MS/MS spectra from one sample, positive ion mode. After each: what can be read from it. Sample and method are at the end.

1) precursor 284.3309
57.0697: 6% [C4H9+]
58.0646: 20% [C3H8N+]
59.0702: 12%
60.0805: 100% [C3H10N+]
128.1395: 9%
Call: Tentatively cetrimonium, CCCCCCCCCCCCCCCC[N+](C)(C)C or a related isomer (C19H42N, [M]+). Likely class: Organonitrogen compounds. RT 2.8 min.
Chance of each structure for C19H42N [M]+: 0.68 cetrimonium, CCCCCCCCCCCCCCCC[N+](C)(C)C; 0.32 none of these

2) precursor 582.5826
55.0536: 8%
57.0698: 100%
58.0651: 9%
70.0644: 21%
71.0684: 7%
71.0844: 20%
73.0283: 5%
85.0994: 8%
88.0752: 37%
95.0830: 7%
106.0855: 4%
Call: Candidate ion formulas, none certain: C37H76NO3+ 0.56. The first would be C37H75NO3 as [M+H]+. If C37H76NO3+: fragment formulas: 106.0855 C4H12NO2+, 88.0752 C4H10NO+, 85.0994 C6H13+, 73.0283 C3H5O2+, 71.0844 C5H11+, 70.0644 C4H8N+, 58.0651 C3H8N+, 57.0698 C4H9+, 55.0536 C4H7+. RT 2.8 min.

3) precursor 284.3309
57.0704: 12% [C4H9+]
58.0644: 43% [C3H8N+]
60.0796: 100% [C3H10N+]
61.0772: 9%
116.0502: 7%
Call: Likely cetrimonium, CCCCCCCCCCCCCCCC[N+](C)(C)C or a close isomer (C19H42N, [M]+). RT 2.8 min.
Chance of each structure for C19H42N [M]+: 0.88 cetrimonium, CCCCCCCCCCCCCCCC[N+](C)(C)C; 0.12 none of these

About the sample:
Sample origin: Antarctic bacteria
Instrument: Agilent QTOF
Study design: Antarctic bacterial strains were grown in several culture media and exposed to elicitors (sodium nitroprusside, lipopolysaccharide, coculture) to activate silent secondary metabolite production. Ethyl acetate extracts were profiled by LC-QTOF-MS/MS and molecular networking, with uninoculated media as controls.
Medium: CGA
Study: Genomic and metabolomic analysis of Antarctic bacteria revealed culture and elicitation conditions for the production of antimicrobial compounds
Keywords: Metabolome, Antarctic, Bacteria
MassIVE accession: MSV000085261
